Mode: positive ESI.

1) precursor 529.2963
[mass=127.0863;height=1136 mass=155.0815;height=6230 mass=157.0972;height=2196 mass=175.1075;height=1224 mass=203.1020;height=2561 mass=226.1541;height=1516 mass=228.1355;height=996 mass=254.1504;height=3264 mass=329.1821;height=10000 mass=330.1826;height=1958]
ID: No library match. No formula scored well. Low-mass fragments fit 157.0972 C7H13N2O2+, 155.0815 C7H11N2O2+. Observed at 2.9 min.

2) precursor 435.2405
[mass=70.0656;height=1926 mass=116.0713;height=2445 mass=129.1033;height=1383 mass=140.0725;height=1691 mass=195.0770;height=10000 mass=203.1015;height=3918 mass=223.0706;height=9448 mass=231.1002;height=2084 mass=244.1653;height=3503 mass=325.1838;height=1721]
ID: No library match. No formula scored well. Low-mass fragments fit 116.0713 C5H10NO2+, 70.0656 C4H8N+. Commonly read as 70.0656 (proline immonium), though other structures fit. Observed at 2.7 min.

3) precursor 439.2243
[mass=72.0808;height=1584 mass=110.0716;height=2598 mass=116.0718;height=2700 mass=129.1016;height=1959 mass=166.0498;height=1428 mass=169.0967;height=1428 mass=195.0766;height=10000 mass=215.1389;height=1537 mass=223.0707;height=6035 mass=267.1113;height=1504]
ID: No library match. No formula scored well. Low-mass fragments fit 110.0716 C5H8N3+, 72.0808 C4H10N+. Commonly read as 110.0716 (histidine immonium), though other structures fit. Observed at 2.7 min.

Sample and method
Species: Acinonyx jubatus
Acquired on: maXis
Preparation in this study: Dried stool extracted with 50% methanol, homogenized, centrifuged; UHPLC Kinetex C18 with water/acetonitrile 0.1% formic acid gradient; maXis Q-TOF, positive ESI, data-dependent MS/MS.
Sample: health: unhealthy (liver necrosis syndrome or other condition); material: feces
Study: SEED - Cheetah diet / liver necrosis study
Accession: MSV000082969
